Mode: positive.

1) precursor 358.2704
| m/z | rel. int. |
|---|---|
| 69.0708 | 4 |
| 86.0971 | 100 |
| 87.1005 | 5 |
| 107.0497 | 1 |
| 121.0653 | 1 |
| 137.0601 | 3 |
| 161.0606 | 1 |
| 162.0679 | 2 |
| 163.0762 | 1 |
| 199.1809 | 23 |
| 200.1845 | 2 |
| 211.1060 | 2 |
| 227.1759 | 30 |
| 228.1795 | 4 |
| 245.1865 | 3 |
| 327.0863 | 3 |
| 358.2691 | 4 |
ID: C18H36N3O4+; most likely C18H35N3O4 as [M+H]+. No structure assigned. Confidence 0.97. It comes off at 10.1 min.
Chance of each structure for C18H35N3O4 [M+H]+: 0.15 Leu-leu-leu, CC(C)CC(N)C(=O)NC(CC(C)C)C(=O)NC(CC(C)C)C(=O)O | 0.04 Ile-Ile-Ile, CCC(C)C(N)C(=O)NC(C(=O)NC(C(=O)O)C(C)CC)C(C)CC | 0.81 other

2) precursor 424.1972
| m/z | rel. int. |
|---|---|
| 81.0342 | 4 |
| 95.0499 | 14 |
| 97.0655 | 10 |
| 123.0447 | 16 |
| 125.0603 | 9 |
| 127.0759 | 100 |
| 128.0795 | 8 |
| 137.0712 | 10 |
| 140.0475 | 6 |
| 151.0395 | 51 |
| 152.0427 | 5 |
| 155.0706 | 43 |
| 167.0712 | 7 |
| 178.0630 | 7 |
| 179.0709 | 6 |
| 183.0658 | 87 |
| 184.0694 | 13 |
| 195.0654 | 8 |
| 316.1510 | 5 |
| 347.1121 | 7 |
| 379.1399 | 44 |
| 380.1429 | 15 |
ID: Mass differences fit C2H7N to 379.1399. By mass alone: 155.0706 C8H11O3+, 151.0395 C8H7O3+, 127.0759 C7H11O2+. Formula candidates: C21H30NO8+, score 0.80. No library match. It comes off at 10.2 min.

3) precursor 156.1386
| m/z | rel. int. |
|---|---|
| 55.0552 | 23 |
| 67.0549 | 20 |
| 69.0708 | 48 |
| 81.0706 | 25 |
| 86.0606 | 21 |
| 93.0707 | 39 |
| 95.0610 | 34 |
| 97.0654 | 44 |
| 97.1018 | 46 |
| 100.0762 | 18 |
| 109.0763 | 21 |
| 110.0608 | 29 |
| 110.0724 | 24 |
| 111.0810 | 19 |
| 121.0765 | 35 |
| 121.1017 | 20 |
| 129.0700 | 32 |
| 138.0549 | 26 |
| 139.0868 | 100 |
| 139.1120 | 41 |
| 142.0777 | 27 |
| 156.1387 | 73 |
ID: Mass differences fit NH3 to 139.1120, H2O + NH3 to 121.1017, C2H7N to 111.0810, C3H9N to 97.0654. Composition C9H18NO+; not identified further. May be an in-source fragment. Confidence 0.94. It comes off at 10.2 min.

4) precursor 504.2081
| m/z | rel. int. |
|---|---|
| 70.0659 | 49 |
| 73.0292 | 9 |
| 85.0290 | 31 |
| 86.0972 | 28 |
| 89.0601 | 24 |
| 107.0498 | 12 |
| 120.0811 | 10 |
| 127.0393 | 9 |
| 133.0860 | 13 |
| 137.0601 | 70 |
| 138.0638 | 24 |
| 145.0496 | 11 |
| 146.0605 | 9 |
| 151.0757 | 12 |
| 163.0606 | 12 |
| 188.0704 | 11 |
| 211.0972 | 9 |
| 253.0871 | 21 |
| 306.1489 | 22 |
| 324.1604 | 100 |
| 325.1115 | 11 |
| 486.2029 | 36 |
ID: By mass alone: 86.0972 C5H12N+, 85.0290 C4H5O2+, 70.0659 C4H8N+. Often a marker: 86.0972 (leucine or isoleucine immonium), 70.0659 (proline immonium); isomers are possible. Formula: undetermined. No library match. It comes off at 10.2 min.

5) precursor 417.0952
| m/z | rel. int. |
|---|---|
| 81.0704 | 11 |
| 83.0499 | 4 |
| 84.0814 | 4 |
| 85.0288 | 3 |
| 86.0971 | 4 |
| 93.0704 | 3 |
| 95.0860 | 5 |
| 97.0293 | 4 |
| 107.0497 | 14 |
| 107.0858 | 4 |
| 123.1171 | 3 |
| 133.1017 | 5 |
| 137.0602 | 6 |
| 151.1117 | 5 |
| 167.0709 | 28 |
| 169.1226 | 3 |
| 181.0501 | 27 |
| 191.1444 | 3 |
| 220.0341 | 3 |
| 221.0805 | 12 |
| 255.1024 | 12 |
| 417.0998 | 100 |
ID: By mass alone: 133.1017 C10H13+, 107.0497 C7H7O+, 81.0704 C6H9+. Formula: undetermined. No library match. It comes off at 10.2 min.

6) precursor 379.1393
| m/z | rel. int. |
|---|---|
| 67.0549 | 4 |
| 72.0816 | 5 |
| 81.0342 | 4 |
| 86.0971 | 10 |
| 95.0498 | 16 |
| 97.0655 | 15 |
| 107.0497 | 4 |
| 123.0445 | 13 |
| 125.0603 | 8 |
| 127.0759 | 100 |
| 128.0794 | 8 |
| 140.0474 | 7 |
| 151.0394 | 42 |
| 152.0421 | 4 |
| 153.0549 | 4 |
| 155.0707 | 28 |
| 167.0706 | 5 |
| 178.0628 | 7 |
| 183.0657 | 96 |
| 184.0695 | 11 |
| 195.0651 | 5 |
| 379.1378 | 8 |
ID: By mass alone: 155.0707 C8H11O3+, 151.0394 C8H7O3+, 127.0759 C7H11O2+. Formula: undetermined. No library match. It comes off at 10.2 min.

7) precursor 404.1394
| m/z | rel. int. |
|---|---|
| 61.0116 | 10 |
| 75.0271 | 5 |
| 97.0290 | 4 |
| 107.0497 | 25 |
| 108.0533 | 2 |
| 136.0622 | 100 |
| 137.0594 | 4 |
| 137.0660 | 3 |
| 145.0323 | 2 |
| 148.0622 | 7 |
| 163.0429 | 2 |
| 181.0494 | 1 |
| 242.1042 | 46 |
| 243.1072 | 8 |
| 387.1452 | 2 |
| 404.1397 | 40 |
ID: By mass alone: 148.0622 C6H6N5+, 136.0622 C5H6N5+, 107.0497 C7H7O+. Often a marker: 136.0622 (protonated adenine); isomers are possible. Formula candidates: C18H22N5O4S+, score 0.59. Top candidate: [M+H]+ of C18H21N5O4S. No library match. It comes off at 10.2 min.

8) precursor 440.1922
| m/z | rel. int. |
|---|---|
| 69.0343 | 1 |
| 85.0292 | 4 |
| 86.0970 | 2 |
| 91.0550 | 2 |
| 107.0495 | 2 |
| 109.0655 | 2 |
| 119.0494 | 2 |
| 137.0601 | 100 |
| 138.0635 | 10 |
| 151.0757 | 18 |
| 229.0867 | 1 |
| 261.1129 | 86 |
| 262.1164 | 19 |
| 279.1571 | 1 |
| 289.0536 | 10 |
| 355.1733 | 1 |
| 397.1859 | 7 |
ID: [M+NH4]+ of C21H26O9; a weak lead is COc1cc(CCc2cc(O)cc(OC3OC(CO)C(O)C(O)C3O)c2)ccc1O or something close to it. Confidence 0.52. It comes off at 10.2 min.

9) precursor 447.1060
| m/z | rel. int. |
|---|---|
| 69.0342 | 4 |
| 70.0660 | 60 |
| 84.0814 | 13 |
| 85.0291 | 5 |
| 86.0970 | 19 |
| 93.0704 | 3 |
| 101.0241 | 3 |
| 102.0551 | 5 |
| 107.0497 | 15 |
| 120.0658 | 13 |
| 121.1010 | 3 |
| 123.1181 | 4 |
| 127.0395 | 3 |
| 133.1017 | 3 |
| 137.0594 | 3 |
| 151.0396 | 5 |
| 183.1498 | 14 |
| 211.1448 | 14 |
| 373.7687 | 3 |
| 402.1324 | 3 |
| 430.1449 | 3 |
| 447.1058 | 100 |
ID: By mass alone: 107.0497 C7H7O+, 86.0970 C5H12N+, 70.0660 C4H8N+. Often a marker: 86.0970 (leucine or isoleucine immonium), 70.0660 (proline immonium); isomers are possible. Formula: undetermined. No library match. It comes off at 10.2 min.

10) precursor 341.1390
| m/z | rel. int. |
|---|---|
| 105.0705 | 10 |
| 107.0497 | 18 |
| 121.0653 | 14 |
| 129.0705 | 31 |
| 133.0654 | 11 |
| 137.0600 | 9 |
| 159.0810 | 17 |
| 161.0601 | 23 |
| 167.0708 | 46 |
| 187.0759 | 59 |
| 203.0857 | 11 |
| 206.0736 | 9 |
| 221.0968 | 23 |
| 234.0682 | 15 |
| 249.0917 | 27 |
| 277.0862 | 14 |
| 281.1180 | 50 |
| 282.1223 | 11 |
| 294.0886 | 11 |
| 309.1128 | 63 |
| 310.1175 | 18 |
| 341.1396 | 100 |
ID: Mass differences fit CH4O to 309.1128, C2H4O2 to 281.1180. Composition C20H21O5+; not identified further. Confidence 1.00. It comes off at 10.2 min.

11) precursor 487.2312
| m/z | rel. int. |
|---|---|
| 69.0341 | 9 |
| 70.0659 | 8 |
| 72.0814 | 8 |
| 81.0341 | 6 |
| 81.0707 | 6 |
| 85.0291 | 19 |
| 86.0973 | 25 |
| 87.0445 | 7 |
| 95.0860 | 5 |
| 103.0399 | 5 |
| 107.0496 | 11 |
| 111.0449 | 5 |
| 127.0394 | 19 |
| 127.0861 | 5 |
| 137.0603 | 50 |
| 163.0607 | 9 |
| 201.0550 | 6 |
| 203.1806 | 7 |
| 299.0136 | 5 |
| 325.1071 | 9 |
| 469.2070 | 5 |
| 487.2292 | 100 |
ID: By mass alone: 127.0394 C6H7O3+, 86.0973 C5H12N+, 85.0291 C4H5O2+. Often a marker: 86.0973 (leucine or isoleucine immonium); isomers are possible. Formula: undetermined. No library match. It comes off at 10.2 min.

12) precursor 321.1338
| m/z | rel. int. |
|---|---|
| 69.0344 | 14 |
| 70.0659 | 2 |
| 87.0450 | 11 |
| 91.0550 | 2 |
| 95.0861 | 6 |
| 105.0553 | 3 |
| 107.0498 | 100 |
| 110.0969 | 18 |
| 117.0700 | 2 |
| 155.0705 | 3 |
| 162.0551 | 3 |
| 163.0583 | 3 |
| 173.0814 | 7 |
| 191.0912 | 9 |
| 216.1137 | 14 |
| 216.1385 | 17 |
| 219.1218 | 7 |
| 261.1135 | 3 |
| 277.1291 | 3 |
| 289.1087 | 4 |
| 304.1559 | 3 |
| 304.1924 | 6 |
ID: C17H21O6+; most likely C17H20O6 as [M+H]+. No structure assigned. Confidence 0.76. It comes off at 10.2 min.

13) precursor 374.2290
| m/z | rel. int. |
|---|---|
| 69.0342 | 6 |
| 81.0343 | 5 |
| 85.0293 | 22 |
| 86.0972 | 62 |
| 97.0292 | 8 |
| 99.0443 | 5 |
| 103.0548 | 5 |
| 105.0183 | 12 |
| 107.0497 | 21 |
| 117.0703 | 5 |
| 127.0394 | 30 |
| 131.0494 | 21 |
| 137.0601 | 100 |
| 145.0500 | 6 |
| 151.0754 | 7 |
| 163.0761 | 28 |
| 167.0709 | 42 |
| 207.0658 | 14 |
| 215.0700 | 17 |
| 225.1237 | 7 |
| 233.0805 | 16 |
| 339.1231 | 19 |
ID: By mass alone: 127.0394 C6H7O3+, 86.0972 C5H12N+, 85.0293 C4H5O2+. Often a marker: 86.0972 (leucine or isoleucine immonium); isomers are possible. Formula candidates: C17H32N3O6+, score 0.38. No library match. It comes off at 10.2 min.

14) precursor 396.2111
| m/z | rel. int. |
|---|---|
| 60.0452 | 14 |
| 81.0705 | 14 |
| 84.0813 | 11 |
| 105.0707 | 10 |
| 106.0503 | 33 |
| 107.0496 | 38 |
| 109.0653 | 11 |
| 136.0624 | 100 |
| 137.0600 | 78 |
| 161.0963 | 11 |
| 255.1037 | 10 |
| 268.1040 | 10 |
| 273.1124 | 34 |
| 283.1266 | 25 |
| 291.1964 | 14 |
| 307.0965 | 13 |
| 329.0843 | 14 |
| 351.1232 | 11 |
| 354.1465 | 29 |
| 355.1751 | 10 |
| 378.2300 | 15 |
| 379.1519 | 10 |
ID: By mass alone: 136.0624 C5H6N5+, 107.0496 C7H7O+, 106.0503 C3H8NO3+. Often a marker: 136.0624 (protonated adenine); isomers are possible. Formula: undetermined. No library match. It comes off at 10.2 min.

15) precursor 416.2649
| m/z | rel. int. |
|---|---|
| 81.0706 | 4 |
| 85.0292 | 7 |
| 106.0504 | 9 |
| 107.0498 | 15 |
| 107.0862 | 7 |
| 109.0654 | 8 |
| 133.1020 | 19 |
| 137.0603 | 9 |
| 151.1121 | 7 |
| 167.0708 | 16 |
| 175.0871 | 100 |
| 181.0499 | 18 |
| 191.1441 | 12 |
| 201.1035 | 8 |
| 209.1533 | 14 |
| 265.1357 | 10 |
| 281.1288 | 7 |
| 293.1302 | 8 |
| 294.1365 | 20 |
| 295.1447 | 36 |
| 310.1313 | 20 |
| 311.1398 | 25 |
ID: Best ion formula, uncertain: C21H38NO7+. This ion alone may not settle the call. Much of the strong signal is not assigned to this ion. It comes off at 10.2 min.

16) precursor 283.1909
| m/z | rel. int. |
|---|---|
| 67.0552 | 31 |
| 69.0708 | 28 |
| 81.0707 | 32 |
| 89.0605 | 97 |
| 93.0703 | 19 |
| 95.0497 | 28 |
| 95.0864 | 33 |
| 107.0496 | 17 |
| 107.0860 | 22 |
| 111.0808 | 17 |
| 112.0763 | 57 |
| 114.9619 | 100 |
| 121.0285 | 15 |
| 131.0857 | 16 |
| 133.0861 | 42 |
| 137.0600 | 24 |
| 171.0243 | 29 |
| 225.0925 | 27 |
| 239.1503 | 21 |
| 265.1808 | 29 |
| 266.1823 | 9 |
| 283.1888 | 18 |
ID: Mass differences fit H2O to 265.1808. C16H27O4+; most likely C16H26O4 as [M+H]+. No structure assigned. Confidence 0.84. It comes off at 10.3 min.

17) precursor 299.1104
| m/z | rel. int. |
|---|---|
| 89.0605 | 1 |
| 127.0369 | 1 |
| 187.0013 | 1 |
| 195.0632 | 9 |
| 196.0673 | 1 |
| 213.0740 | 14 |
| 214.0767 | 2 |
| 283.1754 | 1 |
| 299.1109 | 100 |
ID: [M+Na]+ of C12H20O7, probably 3R-[3R-(3R-Hydroxybutyryloxy)-butyryloxy)buteric acid, CC(O)CC(=O)OC(C)CC(=O)OC(C)CC(=O)O. Confidence 0.70. It comes off at 10.3 min.
Chance of each structure for C12H20O7 [M+Na]+: 0.70 3R-[3R-(3R-Hydroxybutyryloxy)-butyryloxy)buteric acid, CC(O)CC(=O)OC(C)CC(=O)OC(C)CC(=O)O | 0.30 other

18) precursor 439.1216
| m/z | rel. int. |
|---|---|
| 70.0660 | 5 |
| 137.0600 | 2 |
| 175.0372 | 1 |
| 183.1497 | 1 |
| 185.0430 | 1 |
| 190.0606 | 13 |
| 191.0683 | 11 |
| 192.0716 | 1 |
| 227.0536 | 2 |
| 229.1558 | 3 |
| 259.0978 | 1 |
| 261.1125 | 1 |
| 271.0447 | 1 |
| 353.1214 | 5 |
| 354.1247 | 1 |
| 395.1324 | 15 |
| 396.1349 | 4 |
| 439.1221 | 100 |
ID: Mass differences fit CO2 to 395.1324, C3H2O3 to 353.1214. By mass alone: 70.0660 C4H8N+. Often a marker: 70.0660 (proline immonium); isomers are possible. Formula: undetermined. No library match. It comes off at 10.3 min.

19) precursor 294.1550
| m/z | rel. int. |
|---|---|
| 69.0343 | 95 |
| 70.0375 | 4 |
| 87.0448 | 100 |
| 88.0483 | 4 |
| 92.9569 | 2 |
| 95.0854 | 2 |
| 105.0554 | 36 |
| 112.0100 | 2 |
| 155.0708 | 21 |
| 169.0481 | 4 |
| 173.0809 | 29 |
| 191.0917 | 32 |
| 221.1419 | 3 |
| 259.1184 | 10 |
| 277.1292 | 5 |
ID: [M+NH4]+ of C12H20O7, probably 3R-[3R-(3R-Hydroxybutyryloxy)-butyryloxy)buteric acid, CC(O)CC(=O)OC(C)CC(=O)OC(C)CC(=O)O. Confidence 0.71. It comes off at 10.3 min.
Chance of each structure for C12H20O7 [M+NH4]+: 0.71 3R-[3R-(3R-Hydroxybutyryloxy)-butyryloxy)buteric acid, CC(O)CC(=O)OC(C)CC(=O)OC(C)CC(=O)O | 0.04 2-[3-(4-hydroxybutanoyloxy)butanoyloxy]butanoic acid, CCC(OC(=O)CC(C)OC(=O)CCCO)C(=O)O | 0.25 other

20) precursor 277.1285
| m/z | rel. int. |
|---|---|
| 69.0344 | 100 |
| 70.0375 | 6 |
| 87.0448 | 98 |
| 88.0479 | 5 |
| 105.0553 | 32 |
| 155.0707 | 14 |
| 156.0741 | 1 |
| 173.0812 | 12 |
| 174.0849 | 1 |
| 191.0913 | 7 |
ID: [M+H]+ of C12H20O7, probably 3R-[3R-(3R-Hydroxybutyryloxy)-butyryloxy)buteric acid, CC(O)CC(=O)OC(C)CC(=O)OC(C)CC(=O)O. Confidence 0.76. It comes off at 10.3 min.
Chance of each structure for C12H20O7 [M+H]+: 0.76 3R-[3R-(3R-Hydroxybutyryloxy)-butyryloxy)buteric acid, CC(O)CC(=O)OC(C)CC(=O)OC(C)CC(=O)O | 0.24 other

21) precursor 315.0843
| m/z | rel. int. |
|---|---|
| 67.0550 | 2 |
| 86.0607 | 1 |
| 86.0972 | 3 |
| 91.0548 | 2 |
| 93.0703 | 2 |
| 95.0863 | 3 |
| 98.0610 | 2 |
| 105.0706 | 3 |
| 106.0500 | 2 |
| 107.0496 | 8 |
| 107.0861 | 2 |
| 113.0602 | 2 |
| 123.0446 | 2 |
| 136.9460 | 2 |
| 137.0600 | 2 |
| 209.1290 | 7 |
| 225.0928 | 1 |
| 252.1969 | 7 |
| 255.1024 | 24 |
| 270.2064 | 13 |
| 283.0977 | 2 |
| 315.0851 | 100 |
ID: By mass alone: 107.0496 C7H7O+, 105.0706 C8H9+, 95.0863 C7H11+. Formula: undetermined. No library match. It comes off at 10.3 min.

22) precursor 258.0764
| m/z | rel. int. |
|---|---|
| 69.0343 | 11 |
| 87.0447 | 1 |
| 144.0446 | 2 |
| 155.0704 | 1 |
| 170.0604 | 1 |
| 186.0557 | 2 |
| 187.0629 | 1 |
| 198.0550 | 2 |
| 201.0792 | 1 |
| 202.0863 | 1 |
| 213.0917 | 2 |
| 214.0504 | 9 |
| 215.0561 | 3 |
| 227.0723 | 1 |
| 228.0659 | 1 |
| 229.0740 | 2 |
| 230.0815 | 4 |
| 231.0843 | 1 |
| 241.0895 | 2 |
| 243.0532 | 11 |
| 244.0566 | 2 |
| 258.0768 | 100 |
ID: Mass differences fit CO to 230.0815, C2H4O2 to 198.0550. C14H12NO4+; most likely C14H11NO4 as [M+H]+. No structure assigned. Confidence 0.90. It comes off at 10.3 min.
Chance of each structure for C14H11NO4 [M+H]+: 0.23 2,3-dimethoxy-9H-carbazole-1,4-dione, COC1=C(OC)C(=O)c2c([nH]c3ccccc23)C1=O | 0.10 4-Demethoxymichigazone, COc1cc2nc3cc(CO)ccc3oc-2cc1=O | 0.03 7-hydroxy-3-methoxy-6-methyl-9H-carbazole-1,4-dione, COC1=CC(=O)c2[nH]c3cc(O)c(C)cc3c2C1=O | 0.64 other

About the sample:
Organism or sample type: Cyrtopodium glutiniferum
Instrument: Q Exactive Plus
Study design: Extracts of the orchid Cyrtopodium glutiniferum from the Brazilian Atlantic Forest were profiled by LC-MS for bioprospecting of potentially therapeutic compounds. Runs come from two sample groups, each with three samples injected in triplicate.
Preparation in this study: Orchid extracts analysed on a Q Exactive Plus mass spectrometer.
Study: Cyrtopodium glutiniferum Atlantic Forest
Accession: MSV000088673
